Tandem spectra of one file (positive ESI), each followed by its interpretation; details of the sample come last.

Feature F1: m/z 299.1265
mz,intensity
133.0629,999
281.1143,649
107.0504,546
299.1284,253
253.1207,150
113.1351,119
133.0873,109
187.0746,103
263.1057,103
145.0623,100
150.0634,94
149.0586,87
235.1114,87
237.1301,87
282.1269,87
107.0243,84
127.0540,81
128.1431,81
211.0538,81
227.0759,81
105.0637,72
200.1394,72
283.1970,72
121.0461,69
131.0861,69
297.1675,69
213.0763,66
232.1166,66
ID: Tentatively Enterolactone, O=C1OCC(Cc2cccc(O)c2)C1Cc1cccc(O)c1 (C18H18O4, [M+H]+). It comes off at 4.0 min.

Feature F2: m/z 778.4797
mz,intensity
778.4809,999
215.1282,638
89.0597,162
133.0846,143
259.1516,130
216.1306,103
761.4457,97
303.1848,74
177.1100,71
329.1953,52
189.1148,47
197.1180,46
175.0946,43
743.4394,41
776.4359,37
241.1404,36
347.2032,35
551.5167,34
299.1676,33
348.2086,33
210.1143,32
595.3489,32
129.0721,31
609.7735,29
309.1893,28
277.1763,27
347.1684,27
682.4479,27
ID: The ion is C35H72NO17+. A better scan would help confirm this. It comes off at 4.0 min.

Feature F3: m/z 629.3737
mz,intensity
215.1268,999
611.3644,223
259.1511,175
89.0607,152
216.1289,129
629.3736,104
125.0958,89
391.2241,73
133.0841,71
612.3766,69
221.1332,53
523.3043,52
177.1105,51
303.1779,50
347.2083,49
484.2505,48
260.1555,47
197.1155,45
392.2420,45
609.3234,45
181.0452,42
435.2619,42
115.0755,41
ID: C29H57O14+; most likely C29H56O14 as [M+H]+. No structure assigned. A better scan would help confirm this. It comes off at 3.9 min.
Structure candidates for C29H56O14 [M+H]+, most likely first: 35% C#CCOCCOCCOCCOCCOCCOCCOCCOCCOCCOCCOCCOCCOCCO | 65% not listed
Peak formulas, by exact mass: 629.3736 = precursor | 611.3644 = C29H55O13+ | 303.1779 = C15H27O6+ | 215.1268 = C11H19O4+ | 197.1155 = C11H17O3+ | 125.0958 = C8H13O+ | 115.0755 = C6H11O2+

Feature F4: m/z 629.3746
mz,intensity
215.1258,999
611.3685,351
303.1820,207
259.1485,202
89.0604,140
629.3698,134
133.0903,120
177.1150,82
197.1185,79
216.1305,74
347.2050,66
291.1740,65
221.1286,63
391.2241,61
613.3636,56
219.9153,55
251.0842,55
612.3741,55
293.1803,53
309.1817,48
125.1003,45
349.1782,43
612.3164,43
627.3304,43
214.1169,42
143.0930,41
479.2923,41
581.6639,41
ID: Tentative composition C29H57O14+. A better scan would help confirm this. It comes off at 3.9 min.

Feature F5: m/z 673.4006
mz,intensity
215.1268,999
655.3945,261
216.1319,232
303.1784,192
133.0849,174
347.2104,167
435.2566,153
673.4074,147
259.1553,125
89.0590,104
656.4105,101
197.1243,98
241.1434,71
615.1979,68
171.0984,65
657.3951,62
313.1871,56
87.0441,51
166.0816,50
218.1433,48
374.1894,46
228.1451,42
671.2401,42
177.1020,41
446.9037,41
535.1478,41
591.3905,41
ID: Tentative composition C31H61O15+. A better scan would help confirm this. It comes off at 4.0 min.
Peak formulas, by exact mass: 435.2566 = C21H39O9+ | 303.1784 = C15H27O6+ | 241.1434 = C13H21O4+ | 215.1268 = C11H19O4+ | 133.0849 = C6H13O3+ | 89.0590 = C4H9O2+ | 87.0441 = C4H7O2+

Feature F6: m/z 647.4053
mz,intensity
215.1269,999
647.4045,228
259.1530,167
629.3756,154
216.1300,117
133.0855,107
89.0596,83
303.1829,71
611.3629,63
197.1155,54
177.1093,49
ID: By mass alone: 133.0855 C6H13O3+, 89.0596 C4H9O2+. No formula scored well. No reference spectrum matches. It comes off at 3.9 min.

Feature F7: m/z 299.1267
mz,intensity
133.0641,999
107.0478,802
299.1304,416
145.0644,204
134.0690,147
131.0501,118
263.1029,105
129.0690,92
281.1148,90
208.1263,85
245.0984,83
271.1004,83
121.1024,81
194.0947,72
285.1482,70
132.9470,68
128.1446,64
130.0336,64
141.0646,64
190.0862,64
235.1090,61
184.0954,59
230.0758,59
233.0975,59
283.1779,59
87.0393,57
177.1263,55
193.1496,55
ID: Tentatively Enterolactone, O=C1OCC(Cc2cccc(O)c2)C1Cc1cccc(O)c1 or a related isomer (C18H18O4, [M+H]+). It comes off at 4.0 min.
Structure candidates for C18H18O4 [M+H]+, most likely first: 35% Enterolactone, O=C1OCC(Cc2cccc(O)c2)C1Cc1cccc(O)c1 | 13% 3,4-bis[(4-hydroxyphenyl)methyl]oxolan-2-one, O=C1OCC(Cc2ccc(O)cc2)C1Cc1ccc(O)cc1 | 3% O=C1OCC(Cc2cccc(O)c2)C1Cc1ccccc1O (in silico) | 3% O=C1OCC(Cc2ccc(O)cc2)C1Cc1cccc(O)c1 (in silico) | 46% not listed
Peak formulas, by exact mass: 281.1148 = C18H17O3+ | 145.0644 = C10H9O+ | 133.0641 = C9H9O+ | 129.0690 = C10H9+ | 107.0478 = C7H7O+

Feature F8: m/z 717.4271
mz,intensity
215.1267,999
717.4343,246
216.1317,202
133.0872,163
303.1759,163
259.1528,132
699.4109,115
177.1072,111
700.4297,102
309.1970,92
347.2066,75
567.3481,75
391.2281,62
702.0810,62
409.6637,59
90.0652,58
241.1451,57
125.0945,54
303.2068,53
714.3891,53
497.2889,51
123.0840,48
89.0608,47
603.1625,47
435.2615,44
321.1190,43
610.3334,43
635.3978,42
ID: C33H65O16+; most likely C33H64O16 as [M+H]+. No structure assigned. A better scan would help confirm this. It comes off at 4.0 min.
Structure candidates for C33H64O16 [M+H]+, most likely first: 7% O=C(O)CCCCCCCC(=O)OCCOCCOCCOCCOCCOCCOCCOCCOCCOCCOCCOCCO (in silico) | 3% O=C(CCCCCCCC(=O)OCCOCCOCCOCCOCCOCCO)OCCOCCOCCOCCOCCOCCO (in silico) | 90% not listed
Peak formulas, by exact mass: 699.4109 = C33H63O15+ | 635.3978 = C32H59O12+ | 567.3481 = C31H51O9+ | 347.2066 = C17H31O7+ | 259.1528 = C13H23O5+ | 215.1267 = C11H19O4+

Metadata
Sample origin: Homo sapiens
MS platform: maXis
Study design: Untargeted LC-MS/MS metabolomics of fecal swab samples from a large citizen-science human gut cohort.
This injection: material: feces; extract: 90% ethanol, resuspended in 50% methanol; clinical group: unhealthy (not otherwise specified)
Title: AmericanGut3K dataset
Tags: Fecal
Accession: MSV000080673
